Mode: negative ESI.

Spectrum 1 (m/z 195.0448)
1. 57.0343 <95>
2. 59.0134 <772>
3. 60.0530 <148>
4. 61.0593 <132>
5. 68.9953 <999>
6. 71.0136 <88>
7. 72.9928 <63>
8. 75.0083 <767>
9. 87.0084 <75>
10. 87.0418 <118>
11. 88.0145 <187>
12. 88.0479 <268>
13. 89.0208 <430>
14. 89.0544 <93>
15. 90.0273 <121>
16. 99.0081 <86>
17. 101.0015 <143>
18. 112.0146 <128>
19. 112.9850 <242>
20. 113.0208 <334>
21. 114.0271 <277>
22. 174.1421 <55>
Fragments with one fitting formula: 87.0084 C3H3O3-, 75.0083 C2H3O3-, 72.9928 C2HO3-, 71.0136 C3H3O2-, 59.0134 C2H3O2-, 57.0343 C3H5O-. Formula: undetermined. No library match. The spectrum may be mixed. RT = 530 s CE 35.

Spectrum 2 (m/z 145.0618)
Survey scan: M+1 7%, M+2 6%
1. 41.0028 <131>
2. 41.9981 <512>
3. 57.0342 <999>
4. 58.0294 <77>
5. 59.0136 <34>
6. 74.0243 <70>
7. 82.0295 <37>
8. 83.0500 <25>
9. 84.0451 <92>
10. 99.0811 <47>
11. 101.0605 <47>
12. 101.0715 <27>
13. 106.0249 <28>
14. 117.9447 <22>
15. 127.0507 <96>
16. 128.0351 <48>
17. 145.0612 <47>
[M-H]- of C5H10N2O3; best candidate, uncertain: Glutamine, NC(=O)CCC(N)C(=O)O. Likely class: Carboxylic acids and derivatives. RT = 531 s CE 35.
Peak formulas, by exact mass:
- 145.0612 C5H9N2O3- (precursor)
- 128.0351 C5H6NO3- (NH3 lost)
- 127.0507 C5H7N2O2- (H2O lost)
- 84.0451 C4H6NO- (CH3NO2 lost)
- 74.0243 C2H4NO2- (C3H5NO lost)
- 58.0294 C2H4NO- (C3H5NO2 lost)
- 57.0342 C3H5O- (C2H4N2O2 lost)
- 41.9981 CNO-
- 41.0028 C2HO-
Chance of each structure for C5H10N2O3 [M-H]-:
- 66% Glutamine, NC(=O)CCC(N)C(=O)O
- 6% 2-acetamido-3-aminopropanoic acid, CC(=O)NC(CN)C(=O)O
- 3% 2,2-diamino-4-oxopentanoic acid, CC(=O)CC(N)(N)C(=O)O
- 3% CC(O)(CC(N)=O)C(N)=O (in silico)
- 22% something else

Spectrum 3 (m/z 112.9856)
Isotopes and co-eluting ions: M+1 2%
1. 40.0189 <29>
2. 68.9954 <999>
[M-H]- of C2HF3O2; a weak lead is Trifluoroacetic acid, O=C(O)C(F)(F)F or something close to it. Likely class: Carboxylic acids and derivatives. RT = 531 s CE 35.
Peak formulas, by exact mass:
- 68.9954 CF3- (CO2 lost)
Chance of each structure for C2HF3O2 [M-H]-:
- 49% Trifluoroacetic acid, O=C(O)C(F)(F)F
- 51% something else

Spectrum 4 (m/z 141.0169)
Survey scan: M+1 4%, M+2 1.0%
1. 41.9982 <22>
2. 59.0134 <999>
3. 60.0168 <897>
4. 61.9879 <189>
Tentative composition C4H6NaO4-. Another ion of the same compound would help confirm this. Some main peaks are unassigned, so the spectrum may be mixed. RT = 531 s CE 35.

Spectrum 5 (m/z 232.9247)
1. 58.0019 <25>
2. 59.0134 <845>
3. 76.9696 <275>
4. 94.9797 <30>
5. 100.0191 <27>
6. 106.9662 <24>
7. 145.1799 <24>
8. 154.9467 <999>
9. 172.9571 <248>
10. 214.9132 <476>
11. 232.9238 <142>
Reads as inorganic or metal-containing ion. RT = 532 s CE 35.

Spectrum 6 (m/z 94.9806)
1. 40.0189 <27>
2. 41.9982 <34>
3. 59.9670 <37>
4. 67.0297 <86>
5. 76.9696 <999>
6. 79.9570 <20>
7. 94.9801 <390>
Reads as inorganic or metal-containing ion. RT = 532 s CE 35.

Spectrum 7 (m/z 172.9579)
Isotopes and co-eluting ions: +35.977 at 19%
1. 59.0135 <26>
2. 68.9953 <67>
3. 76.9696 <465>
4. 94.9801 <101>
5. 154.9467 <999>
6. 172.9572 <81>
Reads as inorganic or metal-containing ion. RT = 533 s CE 35.

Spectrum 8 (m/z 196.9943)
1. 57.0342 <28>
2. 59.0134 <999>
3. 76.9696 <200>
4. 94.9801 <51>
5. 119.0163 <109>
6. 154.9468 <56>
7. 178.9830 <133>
Precursor loses H2O to 178.9830. Ranked ion formulas (unconfirmed): C5H9O4S2- (88% of fragment height). If right, neutral C5H10O4S2, [M-H]-. Assuming C5H9O4S2-: fragment formulas: 178.9830 C5H7O3S2-, 154.9468 C2H3O4S2-, 119.0163 C4H7O2S-, 94.9801 CH3O3S-, 76.9696 CHO2S-, 59.0134 C2H3O2-. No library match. RT = 533 s CE 35.

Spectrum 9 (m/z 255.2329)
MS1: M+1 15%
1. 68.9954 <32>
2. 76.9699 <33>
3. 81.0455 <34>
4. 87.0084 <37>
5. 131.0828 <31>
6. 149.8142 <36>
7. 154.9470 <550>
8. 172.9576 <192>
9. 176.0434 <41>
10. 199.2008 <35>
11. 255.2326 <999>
Ion formula C16H31O2-; adduct and structure open. RT = 534 s CE 35.

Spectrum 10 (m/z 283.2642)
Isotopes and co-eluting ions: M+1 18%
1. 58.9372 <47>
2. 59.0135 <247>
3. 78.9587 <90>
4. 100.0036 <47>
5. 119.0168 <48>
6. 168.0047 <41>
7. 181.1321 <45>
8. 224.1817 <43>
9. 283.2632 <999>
Ion C18H35O2-, likely [M-H]- of C18H36O2; structure open. RT = 534 s CE 35.

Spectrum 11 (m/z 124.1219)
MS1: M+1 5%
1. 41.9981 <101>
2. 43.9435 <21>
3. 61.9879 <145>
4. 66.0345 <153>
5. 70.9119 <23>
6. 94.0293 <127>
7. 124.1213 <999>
Formula: undetermined. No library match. RT = 534 s CE 35.

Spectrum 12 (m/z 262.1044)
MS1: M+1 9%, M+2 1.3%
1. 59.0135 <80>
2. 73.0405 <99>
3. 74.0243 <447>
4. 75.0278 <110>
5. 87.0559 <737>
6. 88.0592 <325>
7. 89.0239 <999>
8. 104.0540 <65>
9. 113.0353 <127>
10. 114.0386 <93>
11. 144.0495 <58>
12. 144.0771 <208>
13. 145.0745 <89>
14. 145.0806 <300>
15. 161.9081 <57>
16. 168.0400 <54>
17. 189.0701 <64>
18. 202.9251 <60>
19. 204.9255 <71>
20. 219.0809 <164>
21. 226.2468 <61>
Tentative composition C9H16N3O6-. RT = 534 s CE 35.
Peak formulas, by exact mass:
- 168.0400 C6H6N3O3- (C3H10O3 lost)
- 144.0771 C5H10N3O2-
- 113.0353 C4H5N2O2-
- 89.0239 C3H5O3-
- 87.0559 C3H7N2O-
- 74.0243 C2H4NO2-
- 73.0405 C2H5N2O-
- 59.0135 C2H3O2-

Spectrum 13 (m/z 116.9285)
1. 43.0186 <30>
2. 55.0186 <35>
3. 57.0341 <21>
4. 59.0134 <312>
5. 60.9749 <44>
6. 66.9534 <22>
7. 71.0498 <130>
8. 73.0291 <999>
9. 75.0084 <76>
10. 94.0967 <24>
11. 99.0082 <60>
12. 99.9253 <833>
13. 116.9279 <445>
Reads as inorganic or metal-containing ion. This scan alone may not settle the call. The spectrum may be mixed. RT = 535 s CE 35.

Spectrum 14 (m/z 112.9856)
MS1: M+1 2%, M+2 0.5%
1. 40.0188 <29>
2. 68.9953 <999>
[M-H]- of C2HF3O2; a weak lead is Trifluoroacetic acid, O=C(O)C(F)(F)F or something close to it. Likely class: Carboxylic acids and derivatives. RT = 535 s CE 35.
Peak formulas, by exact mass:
- 68.9953 CF3- (CO2 lost)
Chance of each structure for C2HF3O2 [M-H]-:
- 49% Trifluoroacetic acid, O=C(O)C(F)(F)F
- 51% something else

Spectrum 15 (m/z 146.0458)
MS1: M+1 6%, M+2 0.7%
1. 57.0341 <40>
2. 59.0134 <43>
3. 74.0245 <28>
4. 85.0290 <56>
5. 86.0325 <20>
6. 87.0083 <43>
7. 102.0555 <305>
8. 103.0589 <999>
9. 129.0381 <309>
Ion formula C5H8NO4-; adduct and structure open. Some main peaks are unassigned, so the spectrum may be mixed. RT = 538 s CE 35.

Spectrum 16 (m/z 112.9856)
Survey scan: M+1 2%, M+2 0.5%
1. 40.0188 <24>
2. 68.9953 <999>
[M-H]- of C2HF3O2; a weak lead is Trifluoroacetic acid, O=C(O)C(F)(F)F or something close to it. Likely class: Carboxylic acids and derivatives. RT = 540 s CE 35.
Peak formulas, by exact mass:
- 68.9953 CF3- (CO2 lost)
Chance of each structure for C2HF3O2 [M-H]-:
- 49% Trifluoroacetic acid, O=C(O)C(F)(F)F
- 51% something else

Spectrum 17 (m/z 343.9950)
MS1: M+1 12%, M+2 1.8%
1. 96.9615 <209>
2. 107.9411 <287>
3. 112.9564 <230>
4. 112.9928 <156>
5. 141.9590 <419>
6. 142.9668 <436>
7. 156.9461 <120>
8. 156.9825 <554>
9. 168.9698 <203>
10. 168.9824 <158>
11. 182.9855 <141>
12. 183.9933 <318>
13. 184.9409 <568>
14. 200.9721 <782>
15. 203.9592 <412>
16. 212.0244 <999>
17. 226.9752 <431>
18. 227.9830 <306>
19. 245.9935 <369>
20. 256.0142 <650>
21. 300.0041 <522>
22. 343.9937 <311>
Reads as inorganic or metal-containing ion. RT = 542 s CE 35.

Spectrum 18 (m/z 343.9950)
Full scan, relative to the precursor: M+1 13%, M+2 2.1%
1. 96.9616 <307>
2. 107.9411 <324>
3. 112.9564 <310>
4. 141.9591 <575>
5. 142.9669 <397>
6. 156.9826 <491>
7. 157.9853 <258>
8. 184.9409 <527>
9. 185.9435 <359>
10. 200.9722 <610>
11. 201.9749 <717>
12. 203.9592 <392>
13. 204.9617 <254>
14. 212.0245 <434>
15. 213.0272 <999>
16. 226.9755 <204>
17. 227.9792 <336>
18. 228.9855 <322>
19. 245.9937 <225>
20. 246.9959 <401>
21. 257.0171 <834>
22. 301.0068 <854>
Reads as inorganic or metal-containing ion. RT = 542 s CE 35.

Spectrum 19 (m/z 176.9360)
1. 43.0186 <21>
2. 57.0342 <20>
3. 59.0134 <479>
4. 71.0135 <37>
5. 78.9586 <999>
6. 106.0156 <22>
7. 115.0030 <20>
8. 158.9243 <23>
Precursor loses H3PO4 to 78.9586. Formula: undetermined. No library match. RT = 543 s CE 35.

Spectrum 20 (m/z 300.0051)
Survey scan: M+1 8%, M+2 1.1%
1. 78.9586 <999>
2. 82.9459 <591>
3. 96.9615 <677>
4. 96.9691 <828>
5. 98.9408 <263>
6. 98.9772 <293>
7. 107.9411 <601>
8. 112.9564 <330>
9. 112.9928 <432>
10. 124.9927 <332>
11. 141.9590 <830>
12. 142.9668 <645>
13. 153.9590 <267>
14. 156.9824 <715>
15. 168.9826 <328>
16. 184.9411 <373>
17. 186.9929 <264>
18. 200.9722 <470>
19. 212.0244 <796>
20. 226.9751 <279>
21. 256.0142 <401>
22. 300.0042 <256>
Reads as inorganic or metal-containing ion. RT = 544 s CE 35.

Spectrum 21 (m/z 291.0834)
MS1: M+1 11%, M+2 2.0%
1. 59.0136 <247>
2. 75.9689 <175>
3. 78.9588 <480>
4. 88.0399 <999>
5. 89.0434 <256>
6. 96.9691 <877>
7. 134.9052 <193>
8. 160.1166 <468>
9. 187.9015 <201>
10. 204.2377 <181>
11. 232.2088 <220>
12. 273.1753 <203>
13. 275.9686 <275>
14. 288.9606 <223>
[M-H]- of C10H16N2O8; a weak lead is EDTA, O=C(O)CN(CCN(CC(=O)O)CC(=O)O)CC(=O)O or something close to it. Some main peaks are unassigned, so the spectrum may be mixed. RT = 544 s CE 35.

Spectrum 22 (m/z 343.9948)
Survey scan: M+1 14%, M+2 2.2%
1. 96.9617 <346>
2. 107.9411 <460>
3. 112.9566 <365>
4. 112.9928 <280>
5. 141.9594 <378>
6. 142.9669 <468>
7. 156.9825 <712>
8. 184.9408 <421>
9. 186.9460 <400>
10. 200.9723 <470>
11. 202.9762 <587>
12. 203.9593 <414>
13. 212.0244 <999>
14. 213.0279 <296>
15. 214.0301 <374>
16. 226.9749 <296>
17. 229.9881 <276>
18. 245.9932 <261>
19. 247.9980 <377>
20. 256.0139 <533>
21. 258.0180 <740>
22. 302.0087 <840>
Reads as inorganic or metal-containing ion. RT = 544 s CE 35.

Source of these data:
Source: Homo sapiens
MS platform: Thermo Orbitrap Fusion Lumos Tribrid
Method: HILIC negative
Time: day 28 after CAR T infusion
Clinical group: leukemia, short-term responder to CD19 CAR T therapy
Material: bone marrow serum
Treatment: CD19 CAR T cell therapy
This injection: sample source: Bone marrow serum
Dataset: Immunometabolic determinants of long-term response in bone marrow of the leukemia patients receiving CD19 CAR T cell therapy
